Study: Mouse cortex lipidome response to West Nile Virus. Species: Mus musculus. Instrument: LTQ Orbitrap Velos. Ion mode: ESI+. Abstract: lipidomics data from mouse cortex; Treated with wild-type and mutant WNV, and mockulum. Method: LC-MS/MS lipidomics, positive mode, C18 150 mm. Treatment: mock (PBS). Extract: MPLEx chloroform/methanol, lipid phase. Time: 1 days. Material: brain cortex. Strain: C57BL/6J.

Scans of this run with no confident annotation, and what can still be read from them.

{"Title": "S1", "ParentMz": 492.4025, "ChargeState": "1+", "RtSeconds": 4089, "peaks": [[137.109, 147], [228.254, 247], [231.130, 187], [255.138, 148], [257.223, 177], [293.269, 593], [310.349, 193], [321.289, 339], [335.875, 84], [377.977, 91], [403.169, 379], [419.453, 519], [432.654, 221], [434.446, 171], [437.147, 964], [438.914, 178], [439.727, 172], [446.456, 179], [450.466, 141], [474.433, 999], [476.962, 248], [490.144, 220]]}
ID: Ion formula probably C30H54NO4+. A better scan would help confirm this.

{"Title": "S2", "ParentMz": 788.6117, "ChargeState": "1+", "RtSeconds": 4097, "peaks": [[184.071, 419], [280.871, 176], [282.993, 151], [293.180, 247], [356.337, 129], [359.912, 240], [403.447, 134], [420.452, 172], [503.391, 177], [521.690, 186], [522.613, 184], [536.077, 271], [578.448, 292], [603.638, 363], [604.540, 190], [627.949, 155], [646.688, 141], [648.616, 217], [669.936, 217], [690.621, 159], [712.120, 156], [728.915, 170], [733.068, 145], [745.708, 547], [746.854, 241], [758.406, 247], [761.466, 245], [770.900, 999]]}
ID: Ion formula probably C44H87NO8P+.

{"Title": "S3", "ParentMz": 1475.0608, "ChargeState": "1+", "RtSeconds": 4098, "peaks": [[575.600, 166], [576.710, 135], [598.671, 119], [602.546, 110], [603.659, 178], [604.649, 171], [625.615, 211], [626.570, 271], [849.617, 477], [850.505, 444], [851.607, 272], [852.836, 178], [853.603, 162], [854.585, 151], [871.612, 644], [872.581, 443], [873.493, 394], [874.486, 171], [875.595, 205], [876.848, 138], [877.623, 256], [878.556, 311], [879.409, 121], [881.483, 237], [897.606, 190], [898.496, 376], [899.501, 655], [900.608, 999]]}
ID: Ion formula probably C81H154NO17P2+. Much of the strong signal is not assigned to this ion.

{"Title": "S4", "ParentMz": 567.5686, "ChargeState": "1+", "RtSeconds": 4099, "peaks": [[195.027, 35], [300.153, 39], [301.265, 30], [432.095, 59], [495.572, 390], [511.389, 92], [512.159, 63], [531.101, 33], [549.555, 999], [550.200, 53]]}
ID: Ion formula probably C37H75O3+. A better scan would help confirm this.

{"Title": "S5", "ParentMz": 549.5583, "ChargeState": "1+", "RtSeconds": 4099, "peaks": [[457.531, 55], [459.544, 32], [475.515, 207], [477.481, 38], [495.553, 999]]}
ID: Ion formula probably C37H73O2+. A better scan would help confirm this.

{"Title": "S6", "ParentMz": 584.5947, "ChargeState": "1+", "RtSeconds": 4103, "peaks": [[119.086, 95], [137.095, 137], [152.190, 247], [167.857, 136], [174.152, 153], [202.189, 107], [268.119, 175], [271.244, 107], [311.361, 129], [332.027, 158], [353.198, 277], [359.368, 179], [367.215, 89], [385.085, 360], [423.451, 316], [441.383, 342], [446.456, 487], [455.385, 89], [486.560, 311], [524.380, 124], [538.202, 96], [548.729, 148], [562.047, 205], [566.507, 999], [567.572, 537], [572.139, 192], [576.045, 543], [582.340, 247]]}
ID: Mass differences fit NH3 to 567.572. Low-mass fragments fit 119.086 C9H11+. No confident formula. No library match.

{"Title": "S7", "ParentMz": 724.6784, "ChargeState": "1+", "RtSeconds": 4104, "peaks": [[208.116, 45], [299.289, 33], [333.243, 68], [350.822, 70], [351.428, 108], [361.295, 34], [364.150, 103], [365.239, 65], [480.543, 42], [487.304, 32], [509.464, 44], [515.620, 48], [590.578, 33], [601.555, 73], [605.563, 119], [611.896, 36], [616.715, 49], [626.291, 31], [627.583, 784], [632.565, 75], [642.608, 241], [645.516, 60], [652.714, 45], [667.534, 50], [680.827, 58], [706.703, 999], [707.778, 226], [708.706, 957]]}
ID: Ion formula probably C45H90NO5+. A better scan would help confirm this. Much of the strong signal is not assigned to this ion.

{"Title": "S8", "ParentMz": 752.7123, "ChargeState": "1+", "RtSeconds": 4105, "peaks": [[91.054, 171, "C7H7+"], [93.070, 271, "C7H9+"], [95.085, 999, "C7H11+"], [97.101, 327, "C7H13+"], [105.070, 148, "C8H9+"], [107.085, 191, "C8H11+"], [109.101, 700, "C8H13+"], [111.080, 151, "C7H11O+"], [111.117, 215, "C8H15+"], [119.085, 208, "C9H11+"], [121.101, 530, "C9H13+"], [123.117, 350, "C9H15+"], [133.101, 160, "C10H13+"], [135.116, 375, "C10H15+"], [137.132, 165, "C10H17+"], [149.132, 147, "C11H17+"], [203.179, 121, "C15H23+"], [229.179, 186, "C13H25O3+"], [257.210, 232, "C15H29O3+"], [285.242, 121, "C17H33O3+"], [294.315, 205, "C20H40N+"], [361.272, 129, "C23H37O3+"], [389.304, 188, "C25H41O3+"], [392.292, 114], [479.482, 194, "C32H63O2+"], [481.425, 198, "C30H57O4+"], [507.442, 149], [509.454, 144, "C32H61O4+"]]}
ID: Ion formula probably C47H94NO5+. A better scan would help confirm this.

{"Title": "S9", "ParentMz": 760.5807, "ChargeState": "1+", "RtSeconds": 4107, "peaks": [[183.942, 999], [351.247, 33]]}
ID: Composition C42H83NO8P+; not identified further. A better scan would help confirm this.

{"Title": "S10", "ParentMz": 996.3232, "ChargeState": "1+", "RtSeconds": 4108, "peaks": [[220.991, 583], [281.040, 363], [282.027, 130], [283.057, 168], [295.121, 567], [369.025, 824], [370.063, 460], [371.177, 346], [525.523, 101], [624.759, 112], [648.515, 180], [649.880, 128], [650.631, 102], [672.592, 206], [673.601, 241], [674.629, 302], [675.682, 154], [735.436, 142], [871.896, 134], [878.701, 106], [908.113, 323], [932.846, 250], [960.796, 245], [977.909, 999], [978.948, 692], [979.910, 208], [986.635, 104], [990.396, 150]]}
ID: Likely siloxane background ion. A better scan would help confirm this.

{"Title": "S11", "ParentMz": 479.4797, "ChargeState": "1+", "RtSeconds": 4109, "peaks": [[95.085, 174, "C7H11+"], [97.101, 165, "C7H13+"], [103.075, 37, "C5H11O2+"], [109.101, 148, "C8H13+"], [111.080, 18], [111.117, 100, "C8H15+"], [115.075, 18], [121.101, 32, "C9H13+"], [123.117, 95, "C9H15+"], [125.096, 34, "C8H13O+"], [125.132, 29, "C9H17+"], [135.117, 49, "C10H15+"], [137.132, 50, "C10H17+"], [139.111, 42, "C9H15O+"], [149.132, 40, "C11H17+"], [151.148, 24, "C11H19+"], [153.127, 42, "C10H17O+"], [163.148, 37, "C12H19+"], [167.143, 30, "C11H19O+"], [177.164, 27, "C13H21+"], [181.159, 25, "C12H21O+"], [191.179, 20], [195.174, 23, "C13H23O+"], [257.248, 24, "C16H33O2+"], [405.408, 28, "C28H53O+"], [407.425, 21, "C28H55O+"], [425.434, 509, "C28H57O2+"], [479.481, 999, "C32H63O2+ (precursor)"]]}
ID: Ion formula probably C32H63O2+.

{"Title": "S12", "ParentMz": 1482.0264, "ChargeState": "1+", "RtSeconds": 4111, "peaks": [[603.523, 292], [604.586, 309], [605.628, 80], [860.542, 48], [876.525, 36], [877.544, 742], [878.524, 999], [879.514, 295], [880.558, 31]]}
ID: Ion formula probably C81H150NaO17P2+. The selected precursor is its M+2 isotope peak.

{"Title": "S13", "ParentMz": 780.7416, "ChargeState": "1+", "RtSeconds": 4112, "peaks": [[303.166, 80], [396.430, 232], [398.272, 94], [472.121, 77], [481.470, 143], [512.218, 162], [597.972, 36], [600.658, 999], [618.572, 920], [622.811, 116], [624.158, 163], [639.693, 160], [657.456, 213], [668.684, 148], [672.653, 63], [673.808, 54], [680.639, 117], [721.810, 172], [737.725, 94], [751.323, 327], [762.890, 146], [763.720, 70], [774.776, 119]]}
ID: Ion formula probably C49H98NO5+.

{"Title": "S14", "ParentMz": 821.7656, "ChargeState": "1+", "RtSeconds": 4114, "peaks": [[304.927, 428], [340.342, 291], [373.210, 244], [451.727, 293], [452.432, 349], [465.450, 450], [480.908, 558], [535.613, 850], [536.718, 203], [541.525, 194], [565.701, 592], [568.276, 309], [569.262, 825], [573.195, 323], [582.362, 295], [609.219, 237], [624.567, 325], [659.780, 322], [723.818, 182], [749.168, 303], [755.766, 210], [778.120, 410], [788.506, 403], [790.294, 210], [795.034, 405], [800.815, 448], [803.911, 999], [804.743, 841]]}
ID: Ion formula probably C51H101N2O5+. This ion alone may not settle the call.

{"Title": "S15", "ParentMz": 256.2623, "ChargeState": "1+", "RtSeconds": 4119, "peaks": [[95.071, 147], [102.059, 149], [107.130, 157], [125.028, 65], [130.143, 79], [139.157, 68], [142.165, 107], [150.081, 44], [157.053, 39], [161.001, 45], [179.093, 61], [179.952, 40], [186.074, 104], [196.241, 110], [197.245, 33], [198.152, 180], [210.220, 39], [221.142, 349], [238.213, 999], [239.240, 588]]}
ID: Ion formula probably C16H34NO+.

{"Title": "S16", "ParentMz": 282.2777, "ChargeState": "1+", "RtSeconds": 4120, "peaks": [[95.085, 102, "C7H11+"], [97.065, 42, "C6H9O+"], [97.101, 155, "C7H13+"], [100.076, 67, "C5H10NO+"], [109.101, 89, "C8H13+"], [111.080, 56, "C7H11O+"], [111.117, 108, "C8H15+"], [114.091, 125, "C6H12NO+"], [121.101, 86, "C9H13+"], [123.117, 55, "C9H15+"], [125.096, 53, "C8H13O+"], [128.107, 100, "C7H14NO+"], [135.117, 130, "C10H15+"], [137.132, 36, "C10H17+"], [139.111, 58, "C9H15O+"], [142.122, 66, "C8H16NO+"], [149.132, 118, "C11H17+"], [151.148, 34, "C11H19+"], [153.127, 42, "C10H17O+"], [156.138, 51, "C9H18NO+"], [163.148, 72], [170.153, 38, "C10H20NO+"], [177.163, 49], [184.169, 39, "C11H22NO+"], [191.179, 40], [247.241, 373, "C18H31+"], [265.252, 342, "C18H33O+"], [282.279, 999, "C18H36NO+ (precursor)"]]}
ID: A weak lead: FA 18:1 amide, C18H35NO, [M+H]+.

{"Title": "S17", "ParentMz": 1499.0602, "ChargeState": "1+", "RtSeconds": 4124, "peaks": [[95.085, 120, "C7H11+"], [119.086, 87, "C9H11+"], [152.128, 58], [153.010, 61], [256.959, 131], [274.968, 999], [275.972, 68], [278.939, 310, "C3H4O13P+"], [296.950, 162], [432.675, 67], [480.364, 67], [516.227, 59], [516.548, 55, "C36H70N+"], [516.591, 57], [520.613, 62], [547.733, 64], [568.626, 70], [601.525, 113], [807.697, 63], [904.424, 70], [1129.648, 84], [1298.455, 157], [1369.399, 69], [1402.448, 74], [1418.553, 75]]}
ID: Ion formula probably C83H154NO17P2+.

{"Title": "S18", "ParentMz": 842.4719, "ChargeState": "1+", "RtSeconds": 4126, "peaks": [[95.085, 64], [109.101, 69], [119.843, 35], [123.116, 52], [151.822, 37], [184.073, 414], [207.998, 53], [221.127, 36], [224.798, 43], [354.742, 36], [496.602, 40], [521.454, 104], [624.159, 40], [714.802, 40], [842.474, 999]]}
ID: Low-mass fragments fit 123.116 C9H15+, 109.101 C8H13+, 95.085 C7H11+. No confident formula. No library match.

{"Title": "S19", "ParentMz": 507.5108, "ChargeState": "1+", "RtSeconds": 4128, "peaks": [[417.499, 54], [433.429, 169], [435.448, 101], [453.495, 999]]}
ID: Ion formula probably C34H67O2+. A better scan would help confirm this. Much of the strong signal is not assigned to this ion.
